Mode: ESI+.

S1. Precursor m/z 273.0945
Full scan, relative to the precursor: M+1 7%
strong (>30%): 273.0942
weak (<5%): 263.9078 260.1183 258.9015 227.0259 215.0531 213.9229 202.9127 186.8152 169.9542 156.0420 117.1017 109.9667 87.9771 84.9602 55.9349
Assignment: Likely inorganic or metal-containing ion. (p = 0.80). Observed at 3.4 min. Energy setting: 40.

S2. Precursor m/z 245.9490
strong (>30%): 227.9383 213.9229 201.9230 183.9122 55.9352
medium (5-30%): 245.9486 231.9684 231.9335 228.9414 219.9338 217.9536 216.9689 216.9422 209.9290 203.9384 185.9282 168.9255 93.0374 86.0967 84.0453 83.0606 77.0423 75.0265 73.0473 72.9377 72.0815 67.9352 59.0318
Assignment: Likely inorganic or metal-containing ion. (p = 0.80) The spectrum may be mixed. Observed at 3.4 min. Energy setting: 40.

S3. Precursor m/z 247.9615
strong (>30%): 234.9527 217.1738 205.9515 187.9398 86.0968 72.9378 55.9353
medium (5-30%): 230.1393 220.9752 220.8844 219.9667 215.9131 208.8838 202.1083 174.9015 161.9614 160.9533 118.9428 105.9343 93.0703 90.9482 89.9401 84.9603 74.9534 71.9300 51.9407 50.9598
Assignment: Likely inorganic or metal-containing ion. (p = 0.80) The spectrum may be mixed. Observed at 3.4 min. Energy setting: 40.

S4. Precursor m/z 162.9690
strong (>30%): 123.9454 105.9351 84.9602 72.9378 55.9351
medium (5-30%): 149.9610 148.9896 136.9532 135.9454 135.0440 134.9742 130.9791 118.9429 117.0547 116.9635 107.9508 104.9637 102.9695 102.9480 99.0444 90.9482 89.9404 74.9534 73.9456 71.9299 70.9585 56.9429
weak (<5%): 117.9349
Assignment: Likely inorganic or metal-containing ion. (p = 0.80) The spectrum may be mixed. Observed at 3.4 min. Energy setting: 40.

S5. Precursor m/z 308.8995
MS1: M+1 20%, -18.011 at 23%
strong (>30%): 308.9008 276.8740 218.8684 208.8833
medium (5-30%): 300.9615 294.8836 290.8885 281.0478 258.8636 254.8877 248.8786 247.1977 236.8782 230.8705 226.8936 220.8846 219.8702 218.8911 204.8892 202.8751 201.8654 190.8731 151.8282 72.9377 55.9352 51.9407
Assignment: Likely inorganic or metal-containing ion. (p = 0.80). Observed at 3.4 min. Energy setting: 40.

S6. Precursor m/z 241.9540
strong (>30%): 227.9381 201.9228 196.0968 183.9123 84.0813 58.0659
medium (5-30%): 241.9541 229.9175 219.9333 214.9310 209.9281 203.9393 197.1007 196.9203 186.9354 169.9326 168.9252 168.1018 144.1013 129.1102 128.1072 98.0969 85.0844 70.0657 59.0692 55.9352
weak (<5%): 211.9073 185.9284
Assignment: Reads as iron adduct ion (FeC4H10O6S+). (p = 0.90) The spectrum may be mixed. Observed at 3.4 min. Energy setting: 40.

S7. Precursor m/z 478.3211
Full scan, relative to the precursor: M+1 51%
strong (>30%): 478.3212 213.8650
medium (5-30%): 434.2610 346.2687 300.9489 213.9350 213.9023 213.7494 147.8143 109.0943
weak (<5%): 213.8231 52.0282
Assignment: Composition C33H40N3+; not identified further. A better scan would help confirm this. Observed at 3.4 min. Energy setting: 40.

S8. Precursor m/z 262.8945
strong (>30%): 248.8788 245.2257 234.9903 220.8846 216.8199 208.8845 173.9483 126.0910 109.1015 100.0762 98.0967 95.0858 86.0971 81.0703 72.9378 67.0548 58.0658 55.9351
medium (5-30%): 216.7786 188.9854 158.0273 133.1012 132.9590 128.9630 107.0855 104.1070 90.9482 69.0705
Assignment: Losses from the precursor: C2H2O to 220.8846. By mass alone: 58.0658 C3H8N+. The spectrum may be mixed. Observed at 3.3 min. Energy setting: 40.

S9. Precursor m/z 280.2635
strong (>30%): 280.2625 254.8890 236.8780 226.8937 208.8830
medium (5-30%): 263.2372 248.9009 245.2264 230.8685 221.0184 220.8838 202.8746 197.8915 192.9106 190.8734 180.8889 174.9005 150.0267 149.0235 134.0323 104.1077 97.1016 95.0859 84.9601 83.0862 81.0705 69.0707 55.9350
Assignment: Tentative composition C18H34NO+. This spectrum alone may not be enough to confirm it. Much of the strong signal is not assigned to this ion. The spectrum may be mixed. Observed at 3.4 min. Energy setting: 40.

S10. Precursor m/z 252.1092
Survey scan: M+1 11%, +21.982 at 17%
strong (>30%): 136.0616 [C5H6N5+ (C5H8O3 lost)]
medium (5-30%): 252.1088 [C10H14N5O3+ precursor] 162.0773 [C7H8N5+ (C3H6O3 lost)]
weak (<5%): 234.0630 206.0679 192.0514 [C7H6N5O2+ (C3H8O lost)] 188.0563 148.0623 137.0664 117.0548 104.1070 99.0442 90.0916
Assignment: [M+H]+ of C10H13N5O3; best candidate, uncertain: Deoxyadenosine, Nc1ncnc2c1ncn2C1CC(O)C(CO)O1. (p = 0.55). Observed at 3.4 min. Energy setting: 40.
Possible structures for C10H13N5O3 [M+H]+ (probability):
Deoxyadenosine, Nc1ncnc2c1ncn2C1CC(O)C(CO)O1, p=0.55
5'-deoxyadenosine, CC1OC(n2cnc3c(N)ncnc32)C(O)C1O, p=0.05
other, p=0.40

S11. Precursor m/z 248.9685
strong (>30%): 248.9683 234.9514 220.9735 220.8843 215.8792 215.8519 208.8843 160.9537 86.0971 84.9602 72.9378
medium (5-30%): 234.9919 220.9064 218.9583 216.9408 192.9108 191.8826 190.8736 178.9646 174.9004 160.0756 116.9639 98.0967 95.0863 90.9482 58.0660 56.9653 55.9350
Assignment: Likely inorganic or metal-containing ion. (p = 0.80) The spectrum may be mixed. Observed at 3.4 min. Energy setting: 40.

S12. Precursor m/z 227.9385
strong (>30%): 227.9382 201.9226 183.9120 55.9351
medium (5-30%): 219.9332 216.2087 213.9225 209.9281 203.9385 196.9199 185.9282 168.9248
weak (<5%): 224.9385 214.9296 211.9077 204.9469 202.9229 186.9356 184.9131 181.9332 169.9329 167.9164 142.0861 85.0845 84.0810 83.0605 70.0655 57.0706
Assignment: Likely inorganic or metal-containing ion. (p = 0.80). Observed at 3.4 min. Energy setting: 40.

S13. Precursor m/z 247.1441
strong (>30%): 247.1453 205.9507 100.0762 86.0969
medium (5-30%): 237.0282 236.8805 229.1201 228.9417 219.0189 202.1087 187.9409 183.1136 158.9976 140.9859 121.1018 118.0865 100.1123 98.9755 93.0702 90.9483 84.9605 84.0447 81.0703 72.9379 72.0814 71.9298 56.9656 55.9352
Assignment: By mass alone: 121.1018 C9H13+, 100.1123 C6H14N+, 100.0762 C5H10NO+, 93.0702 C7H9+, 86.0969 C5H12N+, 84.0447 C4H6NO+, 81.0703 C6H9+, 72.0814 C4H10N+. Often a marker: 86.0969 (leucine or isoleucine immonium), 84.0447 (glutamate or glutamine fragment); isomers are possible. The spectrum may be mixed. Observed at 3.4 min. Energy setting: 40.

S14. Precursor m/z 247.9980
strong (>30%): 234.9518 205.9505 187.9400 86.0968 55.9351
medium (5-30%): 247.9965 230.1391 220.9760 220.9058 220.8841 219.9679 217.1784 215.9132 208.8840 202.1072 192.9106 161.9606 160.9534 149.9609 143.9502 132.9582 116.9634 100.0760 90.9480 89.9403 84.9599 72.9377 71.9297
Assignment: Likely inorganic or metal-containing ion. (p = 0.80) The spectrum may be mixed. Observed at 3.4 min. Energy setting: 40.

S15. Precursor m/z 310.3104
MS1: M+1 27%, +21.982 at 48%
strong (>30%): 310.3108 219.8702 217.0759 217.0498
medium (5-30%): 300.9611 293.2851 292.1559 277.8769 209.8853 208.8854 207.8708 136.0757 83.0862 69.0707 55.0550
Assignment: Tentative composition C20H40NO+. A better scan would help confirm this. Observed at 3.3 min. Energy setting: 40.

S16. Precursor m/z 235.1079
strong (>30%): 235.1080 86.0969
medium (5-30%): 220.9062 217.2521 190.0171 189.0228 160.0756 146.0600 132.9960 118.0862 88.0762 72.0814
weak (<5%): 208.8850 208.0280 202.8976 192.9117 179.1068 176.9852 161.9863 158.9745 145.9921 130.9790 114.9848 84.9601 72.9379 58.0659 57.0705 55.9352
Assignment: Likely formula C12H14N2O3 ([M+H]+, ion C12H15N2O3+). The spectrum may be mixed. Observed at 3.4 min. Energy setting: 40.

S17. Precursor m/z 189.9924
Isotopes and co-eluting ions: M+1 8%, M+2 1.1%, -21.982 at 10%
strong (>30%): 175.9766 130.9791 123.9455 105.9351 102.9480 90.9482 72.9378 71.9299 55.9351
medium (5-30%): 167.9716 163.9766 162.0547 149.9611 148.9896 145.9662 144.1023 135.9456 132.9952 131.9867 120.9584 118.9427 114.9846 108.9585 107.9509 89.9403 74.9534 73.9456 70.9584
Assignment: Likely inorganic or metal-containing ion. (p = 0.80). Observed at 3.4 min. Energy setting: 40.

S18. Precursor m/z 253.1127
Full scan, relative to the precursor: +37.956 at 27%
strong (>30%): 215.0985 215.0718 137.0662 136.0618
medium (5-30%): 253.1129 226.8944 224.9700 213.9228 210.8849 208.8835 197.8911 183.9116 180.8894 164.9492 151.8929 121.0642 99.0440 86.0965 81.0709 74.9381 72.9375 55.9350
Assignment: Composition C10H14N5O3+; not identified further. The selected precursor is its M+1 isotope peak. Observed at 3.3 min. Energy setting: 40.

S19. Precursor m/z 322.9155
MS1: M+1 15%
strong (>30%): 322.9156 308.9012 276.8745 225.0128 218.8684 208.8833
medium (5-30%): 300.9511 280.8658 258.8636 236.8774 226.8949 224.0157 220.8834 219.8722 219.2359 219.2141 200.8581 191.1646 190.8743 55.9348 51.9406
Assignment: Likely inorganic or metal-containing ion. (p = 0.80). Observed at 3.4 min. Energy setting: 40.

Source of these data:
Organism: Triticum aestivum
Acquired on: Thermo Q Exactive HF-X Orbitrap
Sample: extract: 80% methanol; method: positive polarity, C18; material: grain; strain: Zhoumai 22; cultivar: ZM22; sample source: wheat grains
Data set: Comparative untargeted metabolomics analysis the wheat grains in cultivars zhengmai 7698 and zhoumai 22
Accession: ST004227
